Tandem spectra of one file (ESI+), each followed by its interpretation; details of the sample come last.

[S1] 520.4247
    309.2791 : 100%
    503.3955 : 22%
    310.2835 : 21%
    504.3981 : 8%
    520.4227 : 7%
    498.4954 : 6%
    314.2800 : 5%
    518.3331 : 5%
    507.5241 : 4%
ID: Ion formula probably C28H58NO7+. This ion alone may not settle the call. Much of the strong signal is not assigned to this ion. Retention time: 7.7 min.

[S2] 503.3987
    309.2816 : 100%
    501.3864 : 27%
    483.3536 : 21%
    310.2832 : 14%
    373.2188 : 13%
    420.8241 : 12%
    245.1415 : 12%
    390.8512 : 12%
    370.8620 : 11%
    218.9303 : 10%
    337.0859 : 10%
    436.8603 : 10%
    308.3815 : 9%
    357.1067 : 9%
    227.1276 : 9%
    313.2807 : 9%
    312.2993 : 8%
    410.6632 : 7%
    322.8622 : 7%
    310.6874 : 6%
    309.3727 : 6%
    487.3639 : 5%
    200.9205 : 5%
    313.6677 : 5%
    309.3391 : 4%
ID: Ion formula probably C28H55O7+. This ion alone may not settle the call. Much of the strong signal is not assigned to this ion. Retention time: 7.8 min.

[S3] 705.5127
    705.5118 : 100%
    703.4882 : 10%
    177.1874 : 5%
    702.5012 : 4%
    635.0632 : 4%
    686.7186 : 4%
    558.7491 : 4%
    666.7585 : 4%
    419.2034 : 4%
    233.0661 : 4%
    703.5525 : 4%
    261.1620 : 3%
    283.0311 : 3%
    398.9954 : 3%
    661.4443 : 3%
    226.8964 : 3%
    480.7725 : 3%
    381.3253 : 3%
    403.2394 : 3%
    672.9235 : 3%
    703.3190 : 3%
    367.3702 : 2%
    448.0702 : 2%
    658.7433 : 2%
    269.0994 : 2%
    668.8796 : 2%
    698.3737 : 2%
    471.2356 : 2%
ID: Ion formula probably C36H74NaO11+. This ion alone may not settle the call. Retention time: 7.9 min.

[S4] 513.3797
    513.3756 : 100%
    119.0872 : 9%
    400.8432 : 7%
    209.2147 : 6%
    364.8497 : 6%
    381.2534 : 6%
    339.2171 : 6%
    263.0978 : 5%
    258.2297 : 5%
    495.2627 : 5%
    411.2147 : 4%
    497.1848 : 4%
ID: The ion is C27H54NaO7+. This ion alone may not settle the call. Retention time: 7.9 min.

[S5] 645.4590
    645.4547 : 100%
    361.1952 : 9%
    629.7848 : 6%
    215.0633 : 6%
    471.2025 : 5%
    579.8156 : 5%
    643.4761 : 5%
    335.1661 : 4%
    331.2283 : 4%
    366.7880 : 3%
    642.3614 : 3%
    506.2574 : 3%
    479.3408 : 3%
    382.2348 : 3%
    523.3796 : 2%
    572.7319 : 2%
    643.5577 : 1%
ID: Ion formula probably C33H66NaO10+. This ion alone may not settle the call. Retention time: 7.9 min.

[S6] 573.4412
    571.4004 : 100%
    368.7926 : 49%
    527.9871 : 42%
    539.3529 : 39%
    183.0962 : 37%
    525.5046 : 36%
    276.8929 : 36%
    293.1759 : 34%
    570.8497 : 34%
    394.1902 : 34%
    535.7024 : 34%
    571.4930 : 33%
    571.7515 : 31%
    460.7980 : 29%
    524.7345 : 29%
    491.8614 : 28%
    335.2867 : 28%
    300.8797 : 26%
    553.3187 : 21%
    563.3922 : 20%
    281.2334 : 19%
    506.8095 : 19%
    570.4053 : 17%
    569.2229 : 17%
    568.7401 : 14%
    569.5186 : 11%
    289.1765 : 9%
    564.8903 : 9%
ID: Ion formula probably C30H62NaO8+. This ion alone may not settle the call. Retention time: 7.9 min.

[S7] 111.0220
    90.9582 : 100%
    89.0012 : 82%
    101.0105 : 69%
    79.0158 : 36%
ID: Ion formula probably C2H8O3P+. This scan alone may not settle the call. Much of the strong signal is not assigned to this ion. Retention time: 7.9 min.

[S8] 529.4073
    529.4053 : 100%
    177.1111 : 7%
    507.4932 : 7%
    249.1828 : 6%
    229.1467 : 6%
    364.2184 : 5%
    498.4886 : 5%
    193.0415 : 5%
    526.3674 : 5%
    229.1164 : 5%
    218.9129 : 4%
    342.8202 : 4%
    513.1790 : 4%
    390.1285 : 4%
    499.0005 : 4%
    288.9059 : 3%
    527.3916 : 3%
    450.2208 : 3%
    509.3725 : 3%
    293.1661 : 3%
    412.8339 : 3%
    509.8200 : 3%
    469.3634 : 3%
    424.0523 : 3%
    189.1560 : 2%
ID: The ion is C28H58NaO7+. This ion alone may not settle the call. Retention time: 8.0 min.

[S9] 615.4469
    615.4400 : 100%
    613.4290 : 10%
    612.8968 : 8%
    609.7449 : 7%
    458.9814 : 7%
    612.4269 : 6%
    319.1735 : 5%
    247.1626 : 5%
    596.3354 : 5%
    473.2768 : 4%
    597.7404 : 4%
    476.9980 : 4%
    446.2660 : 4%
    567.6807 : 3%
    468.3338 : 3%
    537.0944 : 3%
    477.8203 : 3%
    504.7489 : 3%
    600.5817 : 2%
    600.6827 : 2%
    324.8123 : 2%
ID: Ion formula probably C32H64NaO9+. This ion alone may not settle the call. Retention time: 8.1 min.

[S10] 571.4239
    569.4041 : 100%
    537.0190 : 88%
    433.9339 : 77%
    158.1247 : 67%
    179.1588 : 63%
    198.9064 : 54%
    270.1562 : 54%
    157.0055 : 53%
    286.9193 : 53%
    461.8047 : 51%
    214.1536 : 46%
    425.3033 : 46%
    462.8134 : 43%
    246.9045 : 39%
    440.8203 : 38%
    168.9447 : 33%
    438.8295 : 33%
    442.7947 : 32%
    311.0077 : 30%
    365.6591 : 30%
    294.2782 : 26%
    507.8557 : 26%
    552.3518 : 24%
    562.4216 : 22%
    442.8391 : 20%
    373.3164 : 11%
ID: Ion formula probably C30H60NaO8+. This ion alone may not settle the call. Retention time: 8.1 min.

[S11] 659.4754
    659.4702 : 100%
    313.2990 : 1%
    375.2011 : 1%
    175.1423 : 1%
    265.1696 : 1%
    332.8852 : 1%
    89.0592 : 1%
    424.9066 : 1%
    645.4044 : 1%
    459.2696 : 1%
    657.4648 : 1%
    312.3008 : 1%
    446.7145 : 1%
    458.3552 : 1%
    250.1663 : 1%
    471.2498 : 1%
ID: Ion formula probably C34H68NaO10+. This ion alone may not settle the call. Retention time: 8.1 min.

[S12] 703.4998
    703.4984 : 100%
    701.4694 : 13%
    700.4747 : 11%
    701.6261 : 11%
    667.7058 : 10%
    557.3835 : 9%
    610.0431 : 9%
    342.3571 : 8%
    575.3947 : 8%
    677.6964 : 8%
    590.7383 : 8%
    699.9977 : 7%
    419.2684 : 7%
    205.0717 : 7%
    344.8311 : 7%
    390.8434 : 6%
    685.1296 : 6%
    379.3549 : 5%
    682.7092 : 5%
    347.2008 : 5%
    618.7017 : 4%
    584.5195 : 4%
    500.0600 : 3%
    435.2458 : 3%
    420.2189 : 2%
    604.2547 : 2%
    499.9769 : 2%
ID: Ion formula probably C36H72NaO11+. This ion alone may not settle the call. Retention time: 8.1 min.

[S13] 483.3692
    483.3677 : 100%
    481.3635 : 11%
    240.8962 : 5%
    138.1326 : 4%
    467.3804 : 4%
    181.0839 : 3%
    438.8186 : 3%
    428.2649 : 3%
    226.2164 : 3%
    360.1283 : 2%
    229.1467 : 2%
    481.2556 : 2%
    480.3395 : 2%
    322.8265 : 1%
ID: Ion formula probably C26H52NaO6+. This ion alone may not settle the call. Retention time: 8.2 min.

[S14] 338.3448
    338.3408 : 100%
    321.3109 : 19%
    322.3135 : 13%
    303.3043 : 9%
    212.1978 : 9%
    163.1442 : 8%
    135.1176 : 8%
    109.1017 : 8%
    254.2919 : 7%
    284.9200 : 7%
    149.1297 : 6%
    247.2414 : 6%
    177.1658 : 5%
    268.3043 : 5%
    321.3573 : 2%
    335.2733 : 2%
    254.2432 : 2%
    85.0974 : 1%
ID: Ion formula probably C22H44NO+. Retention time: 8.4 min.

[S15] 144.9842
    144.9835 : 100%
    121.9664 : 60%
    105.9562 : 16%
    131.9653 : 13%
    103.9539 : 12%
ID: Ion formula probably C5H2N2NaS+. This scan alone may not settle the call. Retention time: 8.5 min.

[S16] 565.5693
    565.5661 : 100% "C36H73N2O2+ (precursor)"
    282.2787 : 60% "C18H36NO+"
    310.3140 : 53% "C20H40NO+"
    311.3194 : 19%
    299.3020 : 17%
    281.2971 : 14% "C18H37N2+"
    327.3405 : 12% "C20H43N2O+"
    563.9875 : 8%
    332.0752 : 8%
    283.2785 : 8%
    563.3044 : 7%
    423.2011 : 6%
    498.8096 : 6%
    422.8217 : 6%
    394.8230 : 6%
    530.7693 : 6%
    498.8570 : 6%
    539.6799 : 5%
    291.1921 : 5%
    487.3374 : 5%
    283.2571 : 5%
    284.2727 : 5%
    519.7880 : 5%
    545.3836 : 5%
    397.1833 : 4%
    441.7831 : 4%
    418.9726 : 4%
    312.3098 : 4%
ID: Ion formula probably C36H73N2O2+. Retention time: 8.6 min.
Structure candidates for C36H72N2O2 [M+H]+, most likely first: 0.37 N-[2-(hexadecanoylamino)ethyl]octadecanamide, CCCCCCCCCCCCCCCCCC(=O)NCCNC(=O)CCCCCCCCCCCCCCC | 0.05 N-[4-(hexadecanoylamino)butyl]hexadecanamide, CCCCCCCCCCCCCCCC(=O)NCCCCNC(=O)CCCCCCCCCCCCCCC | 0.58 other

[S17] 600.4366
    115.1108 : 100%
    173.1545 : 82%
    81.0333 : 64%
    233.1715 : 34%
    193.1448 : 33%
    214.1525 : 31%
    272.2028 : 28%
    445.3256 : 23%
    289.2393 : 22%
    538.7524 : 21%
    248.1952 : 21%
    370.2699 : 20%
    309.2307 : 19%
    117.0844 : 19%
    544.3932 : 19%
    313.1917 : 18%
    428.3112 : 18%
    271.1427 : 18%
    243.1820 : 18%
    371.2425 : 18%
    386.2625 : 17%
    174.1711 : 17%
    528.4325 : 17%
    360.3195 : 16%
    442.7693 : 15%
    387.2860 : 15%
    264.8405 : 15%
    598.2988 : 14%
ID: Low-mass fragments fit 174.1711 C7H20N5+. Tentative formulas, best first: C35H58N3O5+ (score 0.11, explains 86%). Retention time: 8.7 min.

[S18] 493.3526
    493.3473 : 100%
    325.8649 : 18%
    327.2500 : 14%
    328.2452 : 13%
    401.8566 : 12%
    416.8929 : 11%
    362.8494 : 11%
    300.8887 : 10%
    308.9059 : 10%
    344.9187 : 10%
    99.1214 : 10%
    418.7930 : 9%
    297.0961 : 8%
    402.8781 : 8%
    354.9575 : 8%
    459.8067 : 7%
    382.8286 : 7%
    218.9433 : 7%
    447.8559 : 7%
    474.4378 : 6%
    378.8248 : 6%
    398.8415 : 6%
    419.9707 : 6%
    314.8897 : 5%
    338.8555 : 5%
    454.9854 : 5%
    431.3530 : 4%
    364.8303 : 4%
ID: Ion formula probably C27H50NaO6+. This scan alone may not settle the call. Retention time: 8.7 min.

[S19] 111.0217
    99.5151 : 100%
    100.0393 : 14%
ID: Ion formula probably C2H8O3P+. This scan alone may not settle the call. Retention time: 8.8 min.

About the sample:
Sample origin: Homo sapiens
MS platform: maXis
Study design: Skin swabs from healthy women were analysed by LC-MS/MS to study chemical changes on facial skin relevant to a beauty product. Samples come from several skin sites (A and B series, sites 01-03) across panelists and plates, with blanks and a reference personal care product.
Extract: ethanol-water 1:1
Method: C18 reverse phase, ESI positive, maXis
Clinical group: healthy
Material: facial skin swab
Study: Shiseido skin samples
